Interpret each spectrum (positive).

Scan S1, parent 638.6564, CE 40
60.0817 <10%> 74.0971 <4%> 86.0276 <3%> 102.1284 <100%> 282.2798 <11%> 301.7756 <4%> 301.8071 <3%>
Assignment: By mass alone: 102.1284 C6H16N+, 60.0817 C3H10N+. Ranked ion formulas (unconfirmed): C40H84N3O2+ 0.43. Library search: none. Observed at 539 s.

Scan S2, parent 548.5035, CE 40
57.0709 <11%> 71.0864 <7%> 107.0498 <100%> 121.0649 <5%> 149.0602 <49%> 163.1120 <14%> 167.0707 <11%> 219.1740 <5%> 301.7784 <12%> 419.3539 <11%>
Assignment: Likely Irganox 1076, CCCCCCCCCCCCCCCCCCOC(=O)CCc1cc(C(C)(C)C)c(O)c(C(C)(C)C)c1 or a close isomer (C35H62O3, [M+NH4]+). Class: Fatty Acyls. Confidence 0.78. Observed at 541 s.
Ranked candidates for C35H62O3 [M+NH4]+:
- Irganox 1076, CCCCCCCCCCCCCCCCCCOC(=O)CCc1cc(C(C)(C)C)c(O)c(C(C)(C)C)c1 0.78
- something else 0.22
Fragment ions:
- 419.3539 C27H47O3+
- 167.0707 C9H11O3+
- 163.1120 C11H15O+
- 149.0602 C9H9O2+
- 121.0649 C8H9O+
- 107.0498 C7H7O+
- 71.0864 C5H11+
- 57.0709 C4H9+

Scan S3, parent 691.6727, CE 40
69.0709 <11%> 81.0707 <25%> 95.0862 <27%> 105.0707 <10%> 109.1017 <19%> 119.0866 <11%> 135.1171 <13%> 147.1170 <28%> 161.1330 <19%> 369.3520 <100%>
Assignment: By mass alone: 161.1330 C12H17+, 135.1171 C10H15+, 119.0866 C9H11+, 109.1017 C8H13+, 105.0707 C8H9+, 95.0862 C7H11+, 81.0707 C6H9+. No confident formula. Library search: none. Observed at 568 s.

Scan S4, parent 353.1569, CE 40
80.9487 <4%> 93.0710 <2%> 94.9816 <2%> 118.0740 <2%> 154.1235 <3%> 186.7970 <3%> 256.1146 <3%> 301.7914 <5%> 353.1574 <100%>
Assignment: The ion is C16H26NaO7+. Another ion of the same compound would help confirm this. Observed at 557 s.

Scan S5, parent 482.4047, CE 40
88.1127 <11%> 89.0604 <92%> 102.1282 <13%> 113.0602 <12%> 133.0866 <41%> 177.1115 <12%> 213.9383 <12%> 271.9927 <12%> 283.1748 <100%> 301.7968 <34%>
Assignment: Ion formula probably C25H56NO7+. The call may need more than this one scan. Observed at 573 s.

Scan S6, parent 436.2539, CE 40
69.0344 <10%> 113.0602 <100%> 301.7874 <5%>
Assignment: Likely formula C20H34O9 ([M+NH4]+, ion C20H38NO9+). Class: Carboxylic acids and derivatives. Confidence 0.87. Observed at 570 s.
Ranked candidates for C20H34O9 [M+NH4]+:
- C=C(C)C(=O)OCCOCCOCCOCCOCCOCCOC(=O)C(=C)C 0.57
- something else 0.43
Fragment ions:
- 113.0602 C6H9O2+
- 69.0344 C4H5O+

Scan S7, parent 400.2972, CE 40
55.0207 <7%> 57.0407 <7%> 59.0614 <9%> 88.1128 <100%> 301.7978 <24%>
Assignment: By mass alone: 88.1128 C5H14N+. Ranked ion formulas (unconfirmed): C22H43NO3P+ 0.18. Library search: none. Observed at 558 s.

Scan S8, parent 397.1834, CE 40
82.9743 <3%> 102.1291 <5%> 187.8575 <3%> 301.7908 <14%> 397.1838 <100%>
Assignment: The ion is C18H30NaO8+. Another ion of the same compound would help confirm this. Observed at 553 s.

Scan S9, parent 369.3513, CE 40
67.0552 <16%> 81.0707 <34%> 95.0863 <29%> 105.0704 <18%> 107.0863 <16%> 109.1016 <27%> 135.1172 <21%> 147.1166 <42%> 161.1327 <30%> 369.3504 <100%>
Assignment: By mass alone: 135.1172 C10H15+, 109.1016 C8H13+, 107.0863 C8H11+, 105.0704 C8H9+, 95.0863 C7H11+, 81.0707 C6H9+, 67.0552 C5H7+. No confident formula. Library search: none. Observed at 569 s.

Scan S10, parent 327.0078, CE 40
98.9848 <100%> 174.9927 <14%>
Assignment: Ion formula probably C9H19Cl3O4P+. Class: Organic phosphoric acids and derivatives. Confidence 0.88. Observed at 543 s.
Ranked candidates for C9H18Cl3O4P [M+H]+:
- Tris(1-chloro-2-propyl)phosphate, CC(CCl)OP(=O)(OC(C)CCl)OC(C)CCl 0.30
- Tris(2-chloropropyl) phosphate, CC(Cl)COP(=O)(OCC(C)Cl)OCC(C)Cl 0.04
- something else 0.66

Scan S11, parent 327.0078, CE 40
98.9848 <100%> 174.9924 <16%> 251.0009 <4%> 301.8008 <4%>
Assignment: Ion formula probably C9H19Cl3O4P+. Class: Organic phosphoric acids and derivatives. Confidence 0.88. Observed at 569 s.
Ranked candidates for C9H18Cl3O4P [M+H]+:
- Tris(1-chloro-2-propyl)phosphate, CC(CCl)OP(=O)(OC(C)CCl)OC(C)CCl 0.30
- Tris(2-chloropropyl) phosphate, CC(Cl)COP(=O)(OCC(C)Cl)OCC(C)Cl 0.04
- something else 0.66

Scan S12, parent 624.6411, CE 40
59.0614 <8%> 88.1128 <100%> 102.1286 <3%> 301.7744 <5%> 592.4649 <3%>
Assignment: By mass alone: 88.1128 C5H14N+. Ranked ion formulas (unconfirmed): C39H82N3O2+ 0.16. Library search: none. Observed at 543 s.

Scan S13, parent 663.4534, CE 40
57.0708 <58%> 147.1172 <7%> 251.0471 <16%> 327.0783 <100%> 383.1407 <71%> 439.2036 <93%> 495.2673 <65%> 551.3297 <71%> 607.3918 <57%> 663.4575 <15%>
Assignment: By mass alone: 147.1172 C11H15+, 57.0708 C4H9+. No confident formula. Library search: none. Observed at 544 s.

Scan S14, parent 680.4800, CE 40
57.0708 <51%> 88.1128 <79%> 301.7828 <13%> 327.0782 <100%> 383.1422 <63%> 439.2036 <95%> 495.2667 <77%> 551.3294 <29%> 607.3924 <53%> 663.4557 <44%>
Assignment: Ion formula probably C42H67NO4P+. Observed at 540 s.

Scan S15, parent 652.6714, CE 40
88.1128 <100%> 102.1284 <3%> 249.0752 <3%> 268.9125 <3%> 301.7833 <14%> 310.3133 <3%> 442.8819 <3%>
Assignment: By mass alone: 88.1128 C5H14N+. Ranked ion formulas (unconfirmed): C41H86N3O2+ 0.29. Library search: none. Observed at 575 s.

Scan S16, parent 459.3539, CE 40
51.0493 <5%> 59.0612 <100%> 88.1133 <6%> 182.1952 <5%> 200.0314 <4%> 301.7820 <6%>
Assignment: Ranked ion formulas (unconfirmed): C23H47N4O5+ 0.61. The first would be C23H46N4O5 as [M+H]+. Assuming C23H47N4O5+: assigned ions: 88.1133 C5H14N+, 59.0612 C2H7N2+. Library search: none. Observed at 540 s.

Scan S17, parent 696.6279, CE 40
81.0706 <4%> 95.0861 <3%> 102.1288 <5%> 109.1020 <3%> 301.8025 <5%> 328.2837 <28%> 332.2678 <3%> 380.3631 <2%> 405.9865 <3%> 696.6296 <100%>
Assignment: By mass alone: 109.1020 C8H13+, 102.1288 C6H16N+, 95.0861 C7H11+, 81.0706 C6H9+. No confident formula. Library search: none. Observed at 568 s.

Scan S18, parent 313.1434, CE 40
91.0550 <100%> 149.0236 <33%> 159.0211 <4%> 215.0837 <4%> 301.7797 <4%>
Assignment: Likely Benzyl butyl phthalate, CCCCOC(=O)c1ccccc1C(=O)OCc1ccccc1 or a close isomer (C19H20O4, [M+H]+). Class: Benzene and substituted derivatives. Confidence 0.82. Observed at 551 s.
Ranked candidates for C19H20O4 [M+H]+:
- Benzyl butyl phthalate, CCCCOC(=O)c1ccccc1C(=O)OCc1ccccc1 0.82
- something else 0.18
Fragment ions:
- 149.0236 C8H5O3+
- 91.0550 C7H7+

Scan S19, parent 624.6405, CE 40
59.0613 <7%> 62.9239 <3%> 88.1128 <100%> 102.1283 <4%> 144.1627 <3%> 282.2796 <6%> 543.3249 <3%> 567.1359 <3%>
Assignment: By mass alone: 88.1128 C5H14N+, 59.0613 C2H7N2+. Ranked ion formulas (unconfirmed): C39H82N3O2+ 0.28. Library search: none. Observed at 574 s.

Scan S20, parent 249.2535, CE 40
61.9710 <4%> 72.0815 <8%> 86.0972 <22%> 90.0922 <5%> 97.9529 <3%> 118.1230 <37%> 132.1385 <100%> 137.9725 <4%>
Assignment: By mass alone: 132.1385 C7H18NO+, 118.1230 C6H16NO+. No confident formula. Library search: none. Observed at 542 s.

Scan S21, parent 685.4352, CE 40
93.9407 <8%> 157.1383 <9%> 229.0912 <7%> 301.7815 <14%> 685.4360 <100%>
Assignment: The ion is C42H63NaO4P+. Another ion of the same compound would help confirm this. Observed at 564 s.

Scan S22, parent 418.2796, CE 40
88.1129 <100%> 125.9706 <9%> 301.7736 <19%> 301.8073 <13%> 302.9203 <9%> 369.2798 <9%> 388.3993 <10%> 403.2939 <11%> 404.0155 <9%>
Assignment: By mass alone: 88.1129 C5H14N+. Ranked ion formulas (unconfirmed): C21H40NO7+ 0.09. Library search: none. Observed at 543 s.

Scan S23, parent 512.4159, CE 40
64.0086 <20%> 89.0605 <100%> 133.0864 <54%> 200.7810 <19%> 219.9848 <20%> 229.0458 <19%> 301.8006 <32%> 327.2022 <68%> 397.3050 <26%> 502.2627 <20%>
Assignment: Ion formula probably C26H58NO8+. Confidence 0.66. Observed at 545 s.
Ranked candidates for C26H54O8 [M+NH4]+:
- Dodecylheptaglycol, CCCCCCCCCCCCOCCOCCOCCOCCOCCOCCOCCO 0.34
- CCCCCCOCCOCCOCCOCCOCCOCCOCCOCCCCCC 0.04
- something else 0.62
Fragment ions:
- 327.2022 C14H31O8+
- 133.0864 C6H13O3+
- 89.0605 C4H9O2+

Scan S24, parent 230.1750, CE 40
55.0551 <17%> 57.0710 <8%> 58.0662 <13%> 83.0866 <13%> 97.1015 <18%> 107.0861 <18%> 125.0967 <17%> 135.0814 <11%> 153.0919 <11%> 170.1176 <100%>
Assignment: Likely formula C12H23NO3 ([M+H]+, ion C12H24NO3+). Class: Fatty Acyls. Confidence 0.78. Observed at 542 s.
Fragment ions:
- 170.1176 C9H16NO2+ loss of C3H8O
- 153.0919 C9H13O2+ loss of C3H11NO
- 135.0814 C9H11O+ loss of C3H13NO2
- 125.0967 C8H13O+
- 107.0861 C8H11+
- 97.1015 C7H13+
- 83.0866 C6H11+
- 58.0662 C3H8N+
- 57.0710 C4H9+
- 55.0551 C4H7+

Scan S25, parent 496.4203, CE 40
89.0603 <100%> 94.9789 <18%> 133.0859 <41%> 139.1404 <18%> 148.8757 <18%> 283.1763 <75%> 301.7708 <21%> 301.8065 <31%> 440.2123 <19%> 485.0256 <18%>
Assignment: Likely formula C26H54O7 ([M+NH4]+, ion C26H58NO7+). This scan alone may not settle the call. Confidence 0.90. Observed at 542 s.
Ranked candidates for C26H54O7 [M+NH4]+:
- 3,6,9,12,15,18-Hexaoxadotriacontan-1-ol, CCCCCCCCCCCCCCOCCOCCOCCOCCOCCOCCO 0.34
- something else 0.66
Fragment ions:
- 283.1763 C12H27O7+

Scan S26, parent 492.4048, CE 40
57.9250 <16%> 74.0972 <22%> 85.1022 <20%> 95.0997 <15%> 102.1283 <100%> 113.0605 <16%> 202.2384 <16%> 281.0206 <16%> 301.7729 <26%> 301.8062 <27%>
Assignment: Ion formula probably C30H54NO4+. Confidence 0.51. Observed at 551 s.
Fragment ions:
- 113.0605 C6H9O2+
- 102.1283 C6H16N+
- 85.1022 C6H13+
- 74.0972 C4H12N+

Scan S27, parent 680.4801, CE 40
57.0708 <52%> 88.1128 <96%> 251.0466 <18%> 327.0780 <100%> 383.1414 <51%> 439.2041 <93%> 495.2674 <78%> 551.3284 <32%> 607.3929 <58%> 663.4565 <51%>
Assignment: Ion formula probably C42H67NO4P+. Confidence 0.55. Observed at 575 s.
Fragment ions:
- 663.4565 C42H64O4P+ loss of NH3
- 607.3929 C38H56O4P+ loss of C4H11N
- 495.2674 C30H40O4P+
- 383.1414 C22H24O4P+
- 57.0708 C4H9+

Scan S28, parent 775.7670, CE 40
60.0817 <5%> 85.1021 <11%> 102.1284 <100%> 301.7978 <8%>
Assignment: By mass alone: 102.1284 C6H16N+, 85.1021 C6H13+. No confident formula. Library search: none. Observed at 565 s.

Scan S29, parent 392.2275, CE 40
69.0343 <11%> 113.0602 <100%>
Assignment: [M+NH4]+ of C18H30O8; a weak lead is C=C(C)C(=O)OCCOCCOCCOCCOCCOC(=O)C(=C)C or something close to it. Confidence 0.52. Observed at 577 s.
Ranked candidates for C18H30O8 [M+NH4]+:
- C=C(C)C(=O)OCCOCCOCCOCCOCCOC(=O)C(=C)C 0.37
- something else 0.63
Fragment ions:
- 113.0602 C6H9O2+
- 69.0343 C4H5O+

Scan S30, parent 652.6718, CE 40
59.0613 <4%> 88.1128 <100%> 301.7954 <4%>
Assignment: By mass alone: 88.1128 C5H14N+. Ranked ion formulas (unconfirmed): C41H86N3O2+ 0.21. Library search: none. Observed at 542 s.

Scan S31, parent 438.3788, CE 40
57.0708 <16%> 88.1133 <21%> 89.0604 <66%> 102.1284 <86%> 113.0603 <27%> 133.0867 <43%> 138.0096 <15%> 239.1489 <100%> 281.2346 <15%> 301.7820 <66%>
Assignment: The ion is C23H52NO6+. Class: Organooxygen compounds. Confidence 0.96. Observed at 544 s.
Fragment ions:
- 113.0603 C6H9O2+
- 57.0708 C4H9+

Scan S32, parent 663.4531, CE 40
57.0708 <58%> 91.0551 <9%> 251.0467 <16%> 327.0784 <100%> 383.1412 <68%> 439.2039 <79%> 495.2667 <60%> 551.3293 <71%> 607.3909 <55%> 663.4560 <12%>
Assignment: By mass alone: 91.0551 C7H7+, 57.0708 C4H9+. Ranked ion formulas (unconfirmed): C44H59N2O3+ 0.14. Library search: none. Observed at 575 s.

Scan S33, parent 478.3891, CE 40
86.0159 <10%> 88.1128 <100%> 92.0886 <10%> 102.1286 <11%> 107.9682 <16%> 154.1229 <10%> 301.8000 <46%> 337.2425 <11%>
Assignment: Ion formula probably C29H52NO4+. Confidence 0.84. Observed at 560 s.
Fragment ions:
- 154.1229 C9H16NO+
- 102.1286 C6H16N+
- 88.1128 C5H14N+

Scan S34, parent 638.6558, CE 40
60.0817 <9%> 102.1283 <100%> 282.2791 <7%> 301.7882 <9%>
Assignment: By mass alone: 102.1283 C6H16N+, 60.0817 C3H10N+. Ranked ion formulas (unconfirmed): C40H84N3O2+ 0.39. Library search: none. Observed at 576 s.

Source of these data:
Instrument: Thermo Q Exactive HF hybrid Orbitrap
Run type: blank
Dataset: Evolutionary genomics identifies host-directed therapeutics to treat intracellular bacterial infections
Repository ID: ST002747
